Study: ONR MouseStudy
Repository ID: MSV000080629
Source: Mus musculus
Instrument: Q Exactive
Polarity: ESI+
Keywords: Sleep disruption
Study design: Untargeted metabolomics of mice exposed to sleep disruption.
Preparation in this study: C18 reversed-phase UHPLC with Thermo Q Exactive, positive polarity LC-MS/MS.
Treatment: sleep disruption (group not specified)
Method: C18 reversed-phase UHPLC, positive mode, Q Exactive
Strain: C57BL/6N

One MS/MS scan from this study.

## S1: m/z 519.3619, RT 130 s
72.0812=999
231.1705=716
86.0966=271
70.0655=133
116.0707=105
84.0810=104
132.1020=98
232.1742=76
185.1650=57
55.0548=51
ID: Tentative formulas, best first: C30H51N2O3S+ (94% of fragment height). Low-mass fragments fit 116.0707 C5H10NO2+, 86.0966 C5H12N+, 84.0810 C5H10N+, 72.0812 C4H10N+, 70.0655 C4H8N+, 55.0548 C4H7+. Commonly read as 86.0966 (leucine or isoleucine immonium), though other structures fit.
